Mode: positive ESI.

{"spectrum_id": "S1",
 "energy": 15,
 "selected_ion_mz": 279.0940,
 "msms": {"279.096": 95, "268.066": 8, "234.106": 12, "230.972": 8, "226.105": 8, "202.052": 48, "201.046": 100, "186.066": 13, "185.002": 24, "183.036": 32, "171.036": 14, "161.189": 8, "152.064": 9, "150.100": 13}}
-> Tentatively Triphenylphosphine oxide, O=P(c1ccccc1)(c1ccccc1)c1ccccc1 (C18H15OP, [M+H]+). Likely class: Benzene and substituted derivatives. Estimated probability 0.61. Eluted at 13.7 min.
Peaks: 201.046 C12H10OP+
Structure candidates for C18H15OP [M+H]+, most likely first: 0.61 Triphenylphosphine oxide, O=P(c1ccccc1)(c1ccccc1)c1ccccc1; 0.39 none of these

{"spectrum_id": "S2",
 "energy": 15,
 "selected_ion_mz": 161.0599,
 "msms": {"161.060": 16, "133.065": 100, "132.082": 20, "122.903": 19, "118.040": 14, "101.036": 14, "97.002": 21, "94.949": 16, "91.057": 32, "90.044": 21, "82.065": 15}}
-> Tentatively 4-Methylcoumarin, Cc1cc(=O)oc2ccccc12 (C10H8O2, [M+H]+). Much of the strong signal is not assigned to this ion. Eluted at 13.9 min.

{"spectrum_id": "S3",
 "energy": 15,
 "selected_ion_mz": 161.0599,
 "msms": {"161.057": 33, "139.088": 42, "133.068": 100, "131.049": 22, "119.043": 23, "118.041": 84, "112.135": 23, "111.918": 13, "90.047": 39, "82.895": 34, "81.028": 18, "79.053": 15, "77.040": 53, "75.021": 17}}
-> Ion C10H9O2+, likely [M+H]+ of C10H8O2; structure open. Eluted at 14.1 min.

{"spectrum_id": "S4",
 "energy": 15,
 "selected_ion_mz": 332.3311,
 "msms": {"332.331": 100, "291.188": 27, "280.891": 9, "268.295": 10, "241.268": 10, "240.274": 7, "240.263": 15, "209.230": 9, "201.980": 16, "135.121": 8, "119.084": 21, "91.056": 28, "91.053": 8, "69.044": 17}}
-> Ion formula probably C23H42N+. A better scan would help confirm this. Eluted at 13.0 min.

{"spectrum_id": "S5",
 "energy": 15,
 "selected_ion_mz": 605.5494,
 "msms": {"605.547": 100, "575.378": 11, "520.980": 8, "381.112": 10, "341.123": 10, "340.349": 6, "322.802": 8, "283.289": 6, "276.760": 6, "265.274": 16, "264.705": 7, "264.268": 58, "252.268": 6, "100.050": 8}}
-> No formula scored well. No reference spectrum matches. Eluted at 13.6 min.

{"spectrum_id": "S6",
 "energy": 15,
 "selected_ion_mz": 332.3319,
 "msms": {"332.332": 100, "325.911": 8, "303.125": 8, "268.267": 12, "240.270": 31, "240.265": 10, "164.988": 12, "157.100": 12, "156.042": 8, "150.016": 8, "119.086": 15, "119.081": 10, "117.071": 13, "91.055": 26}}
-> Tentatively Benzyl-dimethyl-tetradecylammonium, CCCCCCCCCCCCCC[N+](C)(C)Cc1ccccc1 or a related isomer (C23H42N, [M]+). Eluted at 12.7 min.

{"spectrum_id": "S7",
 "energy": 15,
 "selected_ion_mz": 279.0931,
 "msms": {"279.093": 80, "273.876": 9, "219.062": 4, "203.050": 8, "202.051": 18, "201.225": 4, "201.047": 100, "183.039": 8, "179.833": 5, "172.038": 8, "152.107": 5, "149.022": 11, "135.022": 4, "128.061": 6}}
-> Tentatively Triphenylphosphine oxide, O=P(c1ccccc1)(c1ccccc1)c1ccccc1 (C18H15OP, [M+H]+). Likely class: Benzene and substituted derivatives. A better scan would help confirm this. Estimated probability 0.57. Eluted at 12.6 min.
Peaks: 201.047 C12H10OP+; 279.093 C18H16OP+ precursor
Structure candidates for C18H15OP [M+H]+, most likely first: 0.57 Triphenylphosphine oxide, O=P(c1ccccc1)(c1ccccc1)c1ccccc1; 0.43 none of these

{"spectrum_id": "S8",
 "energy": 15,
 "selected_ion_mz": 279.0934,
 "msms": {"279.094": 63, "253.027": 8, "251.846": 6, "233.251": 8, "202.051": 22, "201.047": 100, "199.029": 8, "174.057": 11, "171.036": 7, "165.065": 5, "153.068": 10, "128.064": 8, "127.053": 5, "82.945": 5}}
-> Tentatively Triphenylphosphine oxide, O=P(c1ccccc1)(c1ccccc1)c1ccccc1 (C18H15OP, [M+H]+). Likely class: Benzene and substituted derivatives. Estimated probability 0.61. Eluted at 13.3 min.
Peaks: 199.029 C12H8OP+; 201.047 C12H10OP+; 279.094 C18H16OP+ precursor
Structure candidates for C18H15OP [M+H]+, most likely first: 0.61 Triphenylphosphine oxide, O=P(c1ccccc1)(c1ccccc1)c1ccccc1; 0.39 none of these

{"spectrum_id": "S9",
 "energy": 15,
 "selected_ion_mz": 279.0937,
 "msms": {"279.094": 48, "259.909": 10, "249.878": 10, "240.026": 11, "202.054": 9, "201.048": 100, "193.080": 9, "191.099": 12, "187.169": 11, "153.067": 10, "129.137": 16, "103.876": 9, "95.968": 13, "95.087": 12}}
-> Ion formula probably C18H16OP+. Eluted at 13.0 min.

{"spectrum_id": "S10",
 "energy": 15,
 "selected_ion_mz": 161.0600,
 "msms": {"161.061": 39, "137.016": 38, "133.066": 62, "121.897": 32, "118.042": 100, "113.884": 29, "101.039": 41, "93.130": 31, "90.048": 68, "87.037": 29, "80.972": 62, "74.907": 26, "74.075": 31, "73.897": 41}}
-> Ion formula C10H9O2+; adduct and structure open. A better scan would help confirm this. Much of the strong signal is not assigned to this ion. Eluted at 13.7 min.

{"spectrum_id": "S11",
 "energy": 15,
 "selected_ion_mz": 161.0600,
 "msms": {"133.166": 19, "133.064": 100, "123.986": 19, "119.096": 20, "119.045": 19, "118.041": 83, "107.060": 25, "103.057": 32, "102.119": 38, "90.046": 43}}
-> Ion C10H9O2+, likely [M+H]+ of C10H8O2; structure open. Estimated probability 0.78. Eluted at 13.7 min.
Peaks: 133.064 C9H9O+
Structure candidates for C10H8O2 [M+H]+, most likely first: 0.11 4-methoxyinden-1-one, COc1cccc2c1C=CC2=O; 0.05 4-methoxybicyclo[4.2.0]octa-1,3,5,7-tetraene-3-carbaldehyde, COc1cc2c(cc1C=O)C=C2; 0.04 7-methoxyinden-1-one, COc1cccc2c1C(=O)C=C2; 0.80 none of these

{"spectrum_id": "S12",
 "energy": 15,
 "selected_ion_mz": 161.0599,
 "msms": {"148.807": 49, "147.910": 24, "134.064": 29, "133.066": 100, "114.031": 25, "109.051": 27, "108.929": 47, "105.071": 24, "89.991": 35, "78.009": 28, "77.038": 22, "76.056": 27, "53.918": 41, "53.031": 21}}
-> Ion formula probably C10H9O2+. Much of the strong signal is not assigned to this ion. Eluted at 14.1 min.

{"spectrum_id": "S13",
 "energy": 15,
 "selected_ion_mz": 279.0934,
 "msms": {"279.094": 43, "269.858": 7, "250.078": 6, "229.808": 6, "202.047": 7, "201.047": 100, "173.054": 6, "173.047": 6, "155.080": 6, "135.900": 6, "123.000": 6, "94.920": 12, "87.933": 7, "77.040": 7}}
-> Tentatively Triphenylphosphine oxide, O=P(c1ccccc1)(c1ccccc1)c1ccccc1 (C18H15OP, [M+H]+). Likely class: Benzene and substituted derivatives. Estimated probability 0.61. Eluted at 13.3 min.
Peaks: 123.000 C6H4OP+; 201.047 C12H10OP+; 279.094 C18H16OP+ precursor
Structure candidates for C18H15OP [M+H]+, most likely first: 0.61 Triphenylphosphine oxide, O=P(c1ccccc1)(c1ccccc1)c1ccccc1; 0.39 none of these

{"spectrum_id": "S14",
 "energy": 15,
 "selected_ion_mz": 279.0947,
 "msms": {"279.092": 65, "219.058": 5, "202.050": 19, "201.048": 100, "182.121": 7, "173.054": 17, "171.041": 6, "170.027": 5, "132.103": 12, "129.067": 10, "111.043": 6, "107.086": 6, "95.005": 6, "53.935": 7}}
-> Tentatively Triphenylphosphine oxide, O=P(c1ccccc1)(c1ccccc1)c1ccccc1 (C18H15OP, [M+H]+). Likely class: Benzene and substituted derivatives. A better scan would help confirm this. Estimated probability 0.58. Eluted at 13.8 min.
Peaks: 201.048 C12H10OP+; 279.092 C18H16OP+ precursor
Structure candidates for C18H15OP [M+H]+, most likely first: 0.58 Triphenylphosphine oxide, O=P(c1ccccc1)(c1ccccc1)c1ccccc1; 0.42 none of these

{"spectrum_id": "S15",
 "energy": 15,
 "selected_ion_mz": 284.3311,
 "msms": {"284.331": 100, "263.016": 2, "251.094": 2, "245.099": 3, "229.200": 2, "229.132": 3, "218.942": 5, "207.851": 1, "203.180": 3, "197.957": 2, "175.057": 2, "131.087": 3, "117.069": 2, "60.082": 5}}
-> Ion formula probably C19H42N+. Eluted at 13.4 min.

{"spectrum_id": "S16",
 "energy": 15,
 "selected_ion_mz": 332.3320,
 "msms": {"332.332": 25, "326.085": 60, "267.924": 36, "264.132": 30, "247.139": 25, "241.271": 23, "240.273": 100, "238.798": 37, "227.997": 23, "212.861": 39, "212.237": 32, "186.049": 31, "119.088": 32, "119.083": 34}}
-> Ion formula probably C23H42N+. A better scan would help confirm this. Much of the strong signal is not assigned to this ion. Eluted at 12.8 min.

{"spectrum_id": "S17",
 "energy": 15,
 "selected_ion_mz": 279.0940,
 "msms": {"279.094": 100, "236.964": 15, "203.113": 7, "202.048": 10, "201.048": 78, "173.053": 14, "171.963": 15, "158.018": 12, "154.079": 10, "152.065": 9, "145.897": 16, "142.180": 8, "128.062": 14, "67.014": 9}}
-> Ion formula probably C18H16OP+. Eluted at 13.6 min.

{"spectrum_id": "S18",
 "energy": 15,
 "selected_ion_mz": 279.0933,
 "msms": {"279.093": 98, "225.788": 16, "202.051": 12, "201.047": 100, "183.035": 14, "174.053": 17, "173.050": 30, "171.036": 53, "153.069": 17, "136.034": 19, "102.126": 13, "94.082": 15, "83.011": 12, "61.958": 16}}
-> Tentatively Triphenylphosphine oxide, O=P(c1ccccc1)(c1ccccc1)c1ccccc1 (C18H15OP, [M+H]+). Likely class: Benzene and substituted derivatives. Estimated probability 0.61. Eluted at 13.5 min.
Peaks: 201.047 C12H10OP+; 279.093 C18H16OP+ precursor
Structure candidates for C18H15OP [M+H]+, most likely first: 0.61 Triphenylphosphine oxide, O=P(c1ccccc1)(c1ccccc1)c1ccccc1; 0.39 none of these

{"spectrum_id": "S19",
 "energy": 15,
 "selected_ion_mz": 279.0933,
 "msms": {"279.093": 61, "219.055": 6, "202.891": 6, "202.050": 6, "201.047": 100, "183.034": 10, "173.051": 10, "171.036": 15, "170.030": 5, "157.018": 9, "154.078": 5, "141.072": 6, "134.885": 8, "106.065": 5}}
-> Ion C18H16OP+, likely [M+H]+ of C18H15OP; structure open. Likely class: Benzene and substituted derivatives. A better scan would help confirm this. Estimated probability 0.93. Eluted at 13.5 min.
Peaks: 201.047 C12H10OP+; 279.093 C18H16OP+ precursor
Structure candidates for C18H15OP [M+H]+, most likely first: 0.10 Triphenylphosphine oxide, O=P(c1ccccc1)(c1ccccc1)c1ccccc1; 0.90 none of these

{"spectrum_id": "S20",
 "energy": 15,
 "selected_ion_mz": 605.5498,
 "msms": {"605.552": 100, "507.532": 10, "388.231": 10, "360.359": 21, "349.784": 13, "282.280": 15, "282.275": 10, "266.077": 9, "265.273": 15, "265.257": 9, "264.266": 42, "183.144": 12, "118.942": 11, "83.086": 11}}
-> No formula scored well. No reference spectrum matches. Eluted at 13.1 min.

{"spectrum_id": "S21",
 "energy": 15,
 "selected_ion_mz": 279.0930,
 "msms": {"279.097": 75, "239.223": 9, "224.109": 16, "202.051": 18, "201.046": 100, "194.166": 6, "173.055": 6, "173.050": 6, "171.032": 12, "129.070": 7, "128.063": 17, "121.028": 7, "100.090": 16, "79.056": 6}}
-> Neutral losses: C6H6 to 201.046. No formula scored well. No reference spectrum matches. Eluted at 13.1 min.

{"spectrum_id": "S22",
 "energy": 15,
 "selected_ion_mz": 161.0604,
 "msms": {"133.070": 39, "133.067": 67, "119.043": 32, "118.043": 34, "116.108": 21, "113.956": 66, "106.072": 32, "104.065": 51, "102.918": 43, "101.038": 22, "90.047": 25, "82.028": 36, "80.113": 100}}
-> Ion formula C10H9O2+; adduct and structure open. A better scan would help confirm this. Much of the strong signal is not assigned to this ion. Eluted at 13.6 min.

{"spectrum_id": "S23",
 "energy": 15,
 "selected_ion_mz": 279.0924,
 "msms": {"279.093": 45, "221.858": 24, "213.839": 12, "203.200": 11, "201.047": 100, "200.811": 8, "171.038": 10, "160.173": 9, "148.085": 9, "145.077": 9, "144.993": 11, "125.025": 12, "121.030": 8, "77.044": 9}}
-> Tentatively Triphenylphosphine oxide, O=P(c1ccccc1)(c1ccccc1)c1ccccc1 (C18H15OP, [M+H]+). Likely class: Benzene and substituted derivatives. Estimated probability 0.61. Eluted at 14.0 min.
Peaks: 201.047 C12H10OP+; 279.093 C18H16OP+ precursor
Structure candidates for C18H15OP [M+H]+, most likely first: 0.61 Triphenylphosphine oxide, O=P(c1ccccc1)(c1ccccc1)c1ccccc1; 0.03 4-diphenylphosphanylphenol, Oc1ccc(P(c2ccccc2)c2ccccc2)cc1; 0.36 none of these

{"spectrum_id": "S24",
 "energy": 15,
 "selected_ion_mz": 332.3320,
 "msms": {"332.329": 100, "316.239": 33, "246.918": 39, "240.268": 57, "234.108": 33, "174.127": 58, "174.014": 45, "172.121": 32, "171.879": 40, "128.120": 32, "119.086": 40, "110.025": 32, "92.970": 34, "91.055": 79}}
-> Ion formula probably C23H42N+. A better scan would help confirm this. Much of the strong signal is not assigned to this ion. Eluted at 12.8 min.

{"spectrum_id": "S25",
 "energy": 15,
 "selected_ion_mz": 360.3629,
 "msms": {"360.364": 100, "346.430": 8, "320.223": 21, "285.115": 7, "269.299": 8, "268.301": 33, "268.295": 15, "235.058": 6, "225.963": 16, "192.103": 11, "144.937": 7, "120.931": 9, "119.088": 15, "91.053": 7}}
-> Ion formula probably C25H46N+. Eluted at 13.5 min.

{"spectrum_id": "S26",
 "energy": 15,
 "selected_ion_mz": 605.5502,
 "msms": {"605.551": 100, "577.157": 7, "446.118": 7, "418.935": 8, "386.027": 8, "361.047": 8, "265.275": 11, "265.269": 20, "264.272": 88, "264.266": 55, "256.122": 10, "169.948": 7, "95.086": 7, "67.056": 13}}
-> No formula scored well. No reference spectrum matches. Eluted at 13.8 min.

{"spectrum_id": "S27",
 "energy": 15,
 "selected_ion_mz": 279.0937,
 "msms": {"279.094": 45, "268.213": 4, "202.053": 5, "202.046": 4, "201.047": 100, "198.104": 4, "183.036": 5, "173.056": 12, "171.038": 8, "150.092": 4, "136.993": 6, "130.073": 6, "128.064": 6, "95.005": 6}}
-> Ion C18H16OP+, likely [M+H]+ of C18H15OP; structure open. Likely class: Benzene and substituted derivatives. A better scan would help confirm this. Estimated probability 0.93. Eluted at 13.0 min.
Peaks: 201.047 C12H10OP+; 279.094 C18H16OP+ precursor
Structure candidates for C18H15OP [M+H]+, most likely first: 0.10 Triphenylphosphine oxide, O=P(c1ccccc1)(c1ccccc1)c1ccccc1; 0.90 none of these

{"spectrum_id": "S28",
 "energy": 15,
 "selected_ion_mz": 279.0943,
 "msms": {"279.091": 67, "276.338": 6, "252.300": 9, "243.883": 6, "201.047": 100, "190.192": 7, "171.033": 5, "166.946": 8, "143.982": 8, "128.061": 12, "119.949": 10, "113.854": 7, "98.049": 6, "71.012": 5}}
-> Tentatively Triphenylphosphine oxide, O=P(c1ccccc1)(c1ccccc1)c1ccccc1 (C18H15OP, [M+H]+). Likely class: Benzene and substituted derivatives. Estimated probability 0.61. Eluted at 12.8 min.
Peaks: 201.047 C12H10OP+; 279.091 C18H16OP+ precursor
Structure candidates for C18H15OP [M+H]+, most likely first: 0.61 Triphenylphosphine oxide, O=P(c1ccccc1)(c1ccccc1)c1ccccc1; 0.39 none of these

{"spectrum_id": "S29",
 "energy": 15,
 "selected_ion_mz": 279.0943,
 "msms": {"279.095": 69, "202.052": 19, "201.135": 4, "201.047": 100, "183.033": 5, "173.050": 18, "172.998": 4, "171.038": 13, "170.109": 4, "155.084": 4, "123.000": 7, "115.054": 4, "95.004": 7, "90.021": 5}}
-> Tentatively Triphenylphosphine oxide, O=P(c1ccccc1)(c1ccccc1)c1ccccc1 (C18H15OP, [M+H]+). Likely class: Benzene and substituted derivatives. Estimated probability 0.68. Eluted at 12.8 min.
Peaks: 123.000 C6H4OP+; 201.047 C12H10OP+; 279.095 C18H16OP+ precursor
Structure candidates for C18H15OP [M+H]+, most likely first: 0.68 Triphenylphosphine oxide, O=P(c1ccccc1)(c1ccccc1)c1ccccc1; 0.32 none of these

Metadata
Acquired on: Waters SYNAPT G2-S
